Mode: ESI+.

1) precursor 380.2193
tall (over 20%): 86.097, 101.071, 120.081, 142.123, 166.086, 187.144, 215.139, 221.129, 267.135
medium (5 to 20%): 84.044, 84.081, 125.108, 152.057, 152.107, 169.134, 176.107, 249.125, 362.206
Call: Main product ions: 221.129 C12H17N2O2+, 187.144 C9H19N2O2+, 86.097 C5H12N+. Ion C19H30N3O5+, likely [M+H]+ of C19H29N3O5; structure open. Likely class: Polypeptides. Retention time: 2.3 min.
Structure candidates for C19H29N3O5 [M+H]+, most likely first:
16% Thr-Phe-Ile, CCC(C)C(NC(=O)C(Cc1ccccc1)NC(=O)C(N)C(C)O)C(=O)O
5% Thr-Phe-Leu, CC(C)CC(NC(=O)C(Cc1ccccc1)NC(=O)C(N)C(C)O)C(=O)O
79% none of these

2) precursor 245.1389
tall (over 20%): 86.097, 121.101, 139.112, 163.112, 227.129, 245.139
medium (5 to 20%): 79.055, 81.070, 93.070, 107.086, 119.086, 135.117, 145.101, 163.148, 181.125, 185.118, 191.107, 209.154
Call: Mass differences fit H2O to 227.129, 3 H2O to 191.107, C2H4O2 to 185.118. Small ions: 139.112 C9H15O+, 135.117 C10H15+, 121.101 C9H13+, 93.070 C7H9+, 86.097 C5H12N+. No confident formula. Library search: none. Retention time: 2.3 min.

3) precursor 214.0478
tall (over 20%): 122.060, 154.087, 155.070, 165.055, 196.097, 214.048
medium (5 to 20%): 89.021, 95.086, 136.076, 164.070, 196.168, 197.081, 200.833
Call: Small ions: 122.060 C7H8NO+. No confident formula. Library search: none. Retention time: 2.3 min.

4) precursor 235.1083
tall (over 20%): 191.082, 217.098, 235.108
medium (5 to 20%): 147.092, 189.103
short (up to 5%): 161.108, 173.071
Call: Mass differences fit H2O to 217.098, CH2O2 to 189.103. Tentatively 4-(2-hydroxyethyl)-6,7-dimethyl-1H-quinoxaline-2,3-dione, Cc1cc2[nH]c(=O)c(=O)n(CCO)c2cc1C (C12H14N2O3, [M+H]+). Retention time: 2.4 min.
Structure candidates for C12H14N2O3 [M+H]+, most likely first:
56% 4-(2-hydroxyethyl)-6,7-dimethyl-1H-quinoxaline-2,3-dione, Cc1cc2[nH]c(=O)c(=O)n(CCO)c2cc1C
44% none of these

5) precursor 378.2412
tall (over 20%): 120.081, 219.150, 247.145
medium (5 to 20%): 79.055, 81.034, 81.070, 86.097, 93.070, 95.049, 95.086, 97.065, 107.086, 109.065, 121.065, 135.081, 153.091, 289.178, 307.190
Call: Ion C20H32N3O4+, likely [M+H]+ of C20H31N3O4; structure open. Retention time: 2.4 min.

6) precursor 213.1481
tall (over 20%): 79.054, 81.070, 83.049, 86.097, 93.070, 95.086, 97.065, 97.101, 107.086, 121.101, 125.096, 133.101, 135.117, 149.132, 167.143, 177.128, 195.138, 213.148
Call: Mass differences fit H2O to 195.138, 2 H2O to 177.128, CH2O2 to 167.143, CH2O2 + H2O to 149.132. Small ions: 135.117 C10H15+, 107.086 C8H11+, 97.065 C6H9O+, 93.070 C7H9+, 81.070 C6H9+. No confident formula. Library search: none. Retention time: 2.3 min.

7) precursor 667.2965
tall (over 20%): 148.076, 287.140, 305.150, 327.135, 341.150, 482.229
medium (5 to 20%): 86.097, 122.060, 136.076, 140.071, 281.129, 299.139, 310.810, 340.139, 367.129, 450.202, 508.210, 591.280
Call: Ion C34H43N4O10+, likely [M+H]+ of C34H42N4O10; structure open. Retention time: 2.3 min.
Structure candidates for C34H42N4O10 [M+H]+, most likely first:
7% COC(=O)C1C(=O)c2c([nH]c(CC3NC(=O)C(C)=C3CCO)c2C)C1c1[nH]c(CC2NC(=O)C(C(O)CO)=C2C)c(C)c1CCC(=O)O (in silico)
3% Cc1c(C=O)[nH]c(Cc2[nH]c3c(c2C)C(=O)C(C(=O)O)C3c2[nH]c(CC3NC(=O)C(C(O)CO)C3C)c(C)c2CCC(=O)O)c1CCO (in silico)
90% none of these

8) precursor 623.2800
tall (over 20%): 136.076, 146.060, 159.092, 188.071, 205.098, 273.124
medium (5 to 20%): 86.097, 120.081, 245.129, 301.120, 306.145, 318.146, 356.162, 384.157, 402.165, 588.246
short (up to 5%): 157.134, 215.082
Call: Small ions: 159.092 C10H11N2+, 136.076 C8H10NO+, 120.081 C8H10N+, 86.097 C5H12N+. No confident formula. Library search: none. Retention time: 2.4 min.

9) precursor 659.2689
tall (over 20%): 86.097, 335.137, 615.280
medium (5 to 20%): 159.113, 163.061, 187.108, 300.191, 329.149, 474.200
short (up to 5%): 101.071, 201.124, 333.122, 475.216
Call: Mass differences fit CO2 to 615.280. Best ion formula, uncertain: C33H40N4NaO9+. This scan alone may not settle the call. Retention time: 2.4 min.

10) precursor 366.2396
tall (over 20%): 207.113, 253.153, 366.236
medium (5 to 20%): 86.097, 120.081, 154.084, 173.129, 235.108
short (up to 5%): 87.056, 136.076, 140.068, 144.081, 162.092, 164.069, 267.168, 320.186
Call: Small ions: 173.129 C8H17N2O2+, 136.076 C8H10NO+, 120.081 C8H10N+, 87.056 C3H7N2O+, 86.097 C5H12N+. No confident formula. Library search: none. Retention time: 2.3 min.

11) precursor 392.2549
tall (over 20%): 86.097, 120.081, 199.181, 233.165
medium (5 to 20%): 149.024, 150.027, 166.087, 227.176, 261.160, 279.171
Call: Fragments: 279.171 C15H23N2O3+, 233.165 C14H21N2O+, 227.176 C12H23N2O2+, 199.181 C11H23N2O+, 120.081 C8H10N+, 86.097 C5H12N+. Tentatively Leu-Ile-Phe, CCC(C)C(NC(=O)C(N)CC(C)C)C(=O)NC(Cc1ccccc1)C(=O)O or a related isomer (C21H33N3O4, [M+H]+). Retention time: 2.5 min.
Structure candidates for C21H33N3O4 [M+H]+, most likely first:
14% Leu-Leu-Phe, CC(C)CC(N)C(=O)NC(CC(C)C)C(=O)NC(Cc1ccccc1)C(=O)O
5% Ile-Leu-Phe, CCC(C)C(N)C(=O)NC(CC(C)C)C(=O)NC(Cc1ccccc1)C(=O)O
4% Ile-Ile-Phe, CCC(C)C(N)C(=O)NC(C(=O)NC(Cc1ccccc1)C(=O)O)C(C)CC
3% Leu-Ile-Phe, CCC(C)C(NC(=O)C(N)CC(C)C)C(=O)NC(Cc1ccccc1)C(=O)O
74% none of these

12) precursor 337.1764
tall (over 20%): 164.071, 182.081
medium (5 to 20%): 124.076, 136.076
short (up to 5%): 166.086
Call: Ion C17H25N2O5+, likely [M+H]+ of C17H24N2O5; structure open. This scan alone may not settle the call. Retention time: 2.4 min.

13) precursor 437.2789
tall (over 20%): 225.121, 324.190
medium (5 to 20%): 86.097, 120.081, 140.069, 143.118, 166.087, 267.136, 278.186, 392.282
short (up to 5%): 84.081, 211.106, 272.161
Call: Small ions: 166.087 C9H12NO2+, 143.118 C7H15N2O+, 120.081 C8H10N+, 86.097 C5H12N+. No confident formula. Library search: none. Retention time: 2.3 min.

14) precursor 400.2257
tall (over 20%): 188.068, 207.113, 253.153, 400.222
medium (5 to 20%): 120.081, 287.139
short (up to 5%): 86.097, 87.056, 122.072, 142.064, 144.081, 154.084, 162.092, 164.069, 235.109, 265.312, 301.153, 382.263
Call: Small ions: 144.081 C10H10N+, 122.072 C6H8N3+, 120.081 C8H10N+, 87.056 C3H7N2O+, 86.097 C5H12N+. No confident formula. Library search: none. Retention time: 2.4 min.

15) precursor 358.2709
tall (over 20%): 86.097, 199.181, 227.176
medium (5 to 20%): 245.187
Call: Ion C18H36N3O4+, likely [M+H]+ of C18H35N3O4; structure open. Retention time: 2.4 min.
Structure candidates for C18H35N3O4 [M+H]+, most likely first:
15% Leu-leu-leu, CC(C)CC(N)C(=O)NC(CC(C)C)C(=O)NC(CC(C)C)C(=O)O
4% Ile-Ile-Ile, CCC(C)C(N)C(=O)NC(C(=O)NC(C(=O)O)C(C)CC)C(C)CC
81% none of these

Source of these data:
Species: Mus musculus
MS platform: Q Exactive
Preparation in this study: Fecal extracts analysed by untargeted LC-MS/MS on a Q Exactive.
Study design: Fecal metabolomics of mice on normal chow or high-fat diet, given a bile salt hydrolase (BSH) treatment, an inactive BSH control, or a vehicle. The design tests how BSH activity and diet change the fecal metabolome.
Material: feces
Medium: normal chow diet
Treatment: vehicle
Dataset: BSH diet mouse fecal QE
Repository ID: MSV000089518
